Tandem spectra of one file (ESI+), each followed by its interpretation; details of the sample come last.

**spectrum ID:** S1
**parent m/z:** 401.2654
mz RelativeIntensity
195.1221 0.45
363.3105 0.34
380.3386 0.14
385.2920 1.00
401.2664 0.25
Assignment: Tentative composition C20H42KO5+. Another ion of the same compound would help confirm this. Some main peaks are unassigned, so the spectrum may be mixed. tR 105 s.

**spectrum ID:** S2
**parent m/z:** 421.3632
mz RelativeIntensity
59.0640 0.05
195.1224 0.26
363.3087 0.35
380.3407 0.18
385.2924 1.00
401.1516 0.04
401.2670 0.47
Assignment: Ion formula C22H49N2O5+; adduct and structure open. Another ion of the same compound would help confirm this. Some main peaks are unassigned, so the spectrum may be mixed. tR 105 s.

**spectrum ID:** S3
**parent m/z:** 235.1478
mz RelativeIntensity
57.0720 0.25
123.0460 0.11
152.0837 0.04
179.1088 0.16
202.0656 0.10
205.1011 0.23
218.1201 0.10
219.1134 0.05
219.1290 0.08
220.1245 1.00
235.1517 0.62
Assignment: Ranked ion formulas (unconfirmed): C18H19+ (score 0.91, explains 37%). tR 110 s.

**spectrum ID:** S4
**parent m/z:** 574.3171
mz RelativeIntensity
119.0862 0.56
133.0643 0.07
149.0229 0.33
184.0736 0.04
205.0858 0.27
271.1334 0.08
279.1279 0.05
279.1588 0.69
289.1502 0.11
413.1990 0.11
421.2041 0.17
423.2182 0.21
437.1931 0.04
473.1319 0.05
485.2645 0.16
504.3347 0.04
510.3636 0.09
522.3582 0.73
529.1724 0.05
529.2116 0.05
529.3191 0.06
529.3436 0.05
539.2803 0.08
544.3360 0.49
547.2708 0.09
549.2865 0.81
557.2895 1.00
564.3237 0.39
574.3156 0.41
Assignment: Neutral losses: NH3 to 557.2895. Small ions: 119.0862 C9H11+. tR 101 s.

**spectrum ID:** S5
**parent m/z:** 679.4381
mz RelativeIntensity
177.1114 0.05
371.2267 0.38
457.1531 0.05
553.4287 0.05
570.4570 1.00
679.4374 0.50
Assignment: Tentative composition C33H68KO11+. Another ion of the same compound would help confirm this. tR 109 s.

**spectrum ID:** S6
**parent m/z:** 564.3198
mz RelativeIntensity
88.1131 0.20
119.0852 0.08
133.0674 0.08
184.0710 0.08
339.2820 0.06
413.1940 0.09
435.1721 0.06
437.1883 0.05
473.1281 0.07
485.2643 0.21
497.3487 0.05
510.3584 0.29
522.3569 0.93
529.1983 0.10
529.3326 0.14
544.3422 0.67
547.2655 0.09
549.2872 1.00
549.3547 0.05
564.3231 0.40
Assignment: Small ions: 119.0852 C9H11+, 88.1131 C5H14N+. tR 101 s.

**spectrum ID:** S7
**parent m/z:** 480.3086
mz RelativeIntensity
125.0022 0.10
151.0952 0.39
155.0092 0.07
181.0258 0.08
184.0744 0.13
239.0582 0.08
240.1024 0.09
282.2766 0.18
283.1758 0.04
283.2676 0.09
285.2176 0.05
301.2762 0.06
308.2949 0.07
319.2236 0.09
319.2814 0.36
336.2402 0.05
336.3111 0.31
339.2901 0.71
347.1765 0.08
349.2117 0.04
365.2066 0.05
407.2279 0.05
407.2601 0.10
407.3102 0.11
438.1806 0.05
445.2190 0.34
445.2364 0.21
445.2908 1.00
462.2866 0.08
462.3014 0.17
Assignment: Tentative composition C23H47NO7P+. tR 109 s.

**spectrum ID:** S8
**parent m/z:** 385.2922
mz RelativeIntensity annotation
133.0856 0.06
177.1118 0.06
195.1222 1.00 C8H19O5+
363.3115 0.62
380.3380 0.24
385.2938 0.81 precursor
Assignment: Likely 3,6,9,12-Tetraoxatetracosan-1-ol, CCCCCCCCCCCCOCCOCCOCCOCCO or a close isomer (C20H42O5, [M+Na]+). Likely class: Organooxygen compounds. tR 105 s.
Chance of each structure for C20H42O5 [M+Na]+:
3,6,9,12-Tetraoxatetracosan-1-ol, CCCCCCCCCCCCOCCOCCOCCOCCO, p=0.79
other, p=0.21

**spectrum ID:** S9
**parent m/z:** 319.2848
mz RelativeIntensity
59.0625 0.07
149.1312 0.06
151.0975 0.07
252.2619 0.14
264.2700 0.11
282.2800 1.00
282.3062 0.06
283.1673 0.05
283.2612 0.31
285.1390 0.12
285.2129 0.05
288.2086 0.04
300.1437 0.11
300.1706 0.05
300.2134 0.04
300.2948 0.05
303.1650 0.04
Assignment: Tentative composition C18H39O4+. Another ion of the same compound would help confirm this. Some main peaks are unassigned, so the spectrum may be mixed. tR 108 s.

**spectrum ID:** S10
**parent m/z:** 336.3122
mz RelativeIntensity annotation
89.0600 0.13
133.0851 0.10
151.0960 1.00 C6H15O4+
282.2792 0.08 C18H36NO+ (3 H2O lost)
283.2594 0.05
319.2839 0.24 C18H39O4+ (NH3 lost)
336.3120 0.10 precursor
Assignment: Likely Triethylene Glycol Monododecyl Ether, CCCCCCCCCCCCOCCOCCOCCO or a close isomer (C18H38O4, [M+NH4]+). Likely class: Organooxygen compounds. tR 108 s.
Chance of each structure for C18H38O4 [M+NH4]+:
Triethylene Glycol Monododecyl Ether, CCCCCCCCCCCCOCCOCCOCCO, p=0.79
2-[2-[2-(10-methylundecoxy)ethoxy]ethoxy]ethanol, CC(C)CCCCCCCCCOCCOCCOCCO, p=0.03
other, p=0.18

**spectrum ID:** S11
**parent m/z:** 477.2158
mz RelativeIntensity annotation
117.0092 0.05
147.0207 0.05 C5H8O3P+
165.0312 0.17 C5H10O4P+
183.0416 0.30
229.0022 0.66 C5H11O6P2+
363.3109 0.05
379.1057 0.14 C15H25O7P2+ (C7H14 lost)
385.2938 0.15
401.2663 0.07
426.3593 0.13
435.1693 1.00 C19H33O7P2+ (C3H6 lost)
461.2331 0.04
477.2164 0.56 precursor
Assignment: Tentative composition C22H39O7P2+. tR 106 s.

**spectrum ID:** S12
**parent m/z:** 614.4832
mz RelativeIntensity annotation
89.0604 0.02 C4H9O2+
133.0855 0.07 C6H13O3+
177.1115 0.05 C8H17O4+
221.1374 0.01 C10H21O5+
327.2011 0.01 C14H31O8+
327.2894 0.01 C20H39O3+
371.2278 0.01 C16H35O9+
415.2535 0.28 C18H39O10+
473.2617 0.04
512.3604 0.02
512.4152 0.01
532.3372 0.13
578.3385 0.03
578.4406 0.01
597.4598 0.04 C31H65O10+ (NH3 lost)
614.4827 1.00 precursor
Assignment: Ion C31H68NO10+, likely [M+NH4]+ of C31H64O10; structure open. tR 107 s.
Chance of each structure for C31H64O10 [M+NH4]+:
CCCCCCCCCCCCCOCCOCCOCCOCCOCCOCCOCCOCCOCCO, p=0.17
CC(C)CCCCCCCCCCOCCOCCOCCOCCOCCOCCOCCOCCOCCO, p=0.07
CCCCCCCCCCCC(C)OCCOCCOCCOCCOCCOCCOCCOCCOCCO (in silico), p=0.06
other, p=0.70

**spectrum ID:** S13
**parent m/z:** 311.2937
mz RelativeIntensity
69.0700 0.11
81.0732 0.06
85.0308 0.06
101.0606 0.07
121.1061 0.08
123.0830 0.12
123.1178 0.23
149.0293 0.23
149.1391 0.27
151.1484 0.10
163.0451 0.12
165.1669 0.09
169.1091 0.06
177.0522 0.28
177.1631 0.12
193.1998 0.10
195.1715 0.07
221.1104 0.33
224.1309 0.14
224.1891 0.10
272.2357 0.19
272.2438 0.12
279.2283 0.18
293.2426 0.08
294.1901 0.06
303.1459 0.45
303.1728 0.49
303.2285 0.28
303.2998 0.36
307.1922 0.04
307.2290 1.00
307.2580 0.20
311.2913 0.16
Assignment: Tentative composition C20H39O2+. Some main peaks are unassigned, so the spectrum may be mixed. tR 103 s.

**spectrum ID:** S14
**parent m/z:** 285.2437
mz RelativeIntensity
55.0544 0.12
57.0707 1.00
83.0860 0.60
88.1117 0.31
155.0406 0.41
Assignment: Small ions: 83.0860 C6H11+, 57.0707 C4H9+, 55.0544 C4H7+. tR 108 s.

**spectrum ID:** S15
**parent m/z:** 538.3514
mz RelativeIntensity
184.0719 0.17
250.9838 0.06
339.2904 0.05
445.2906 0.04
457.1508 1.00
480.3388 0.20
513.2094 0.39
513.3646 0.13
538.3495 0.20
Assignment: Tentative composition C26H53NO8P+. Some main peaks are unassigned, so the spectrum may be mixed. tR 109 s.

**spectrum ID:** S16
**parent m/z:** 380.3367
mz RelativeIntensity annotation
89.0607 0.12
102.1283 0.06
133.0858 0.23
151.0975 0.05 C6H15O4+
177.1130 0.06
195.1226 1.00 C8H19O5+
363.3112 0.41 C20H43O5+ (NH3 lost)
380.3363 0.20 precursor
Assignment: Likely 3,6,9,12-Tetraoxatetracosan-1-ol, CCCCCCCCCCCCOCCOCCOCCOCCO or a close isomer (C20H42O5, [M+NH4]+). Likely class: Organooxygen compounds. tR 105 s.
Chance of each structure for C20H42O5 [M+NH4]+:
3,6,9,12-Tetraoxatetracosan-1-ol, CCCCCCCCCCCCOCCOCCOCCOCCO, p=0.79
2-[2-[2-[2-(3-methylundecoxy)ethoxy]ethoxy]ethoxy]ethanol, CCCCCCCCC(C)CCOCCOCCOCCOCCO, p=0.04
other, p=0.17

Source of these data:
Sample origin: Mus musculus
Genotype: Abca1/Abcg1 double knockout, cone specific
Time: 1 year old
Material: retinal tissue
Data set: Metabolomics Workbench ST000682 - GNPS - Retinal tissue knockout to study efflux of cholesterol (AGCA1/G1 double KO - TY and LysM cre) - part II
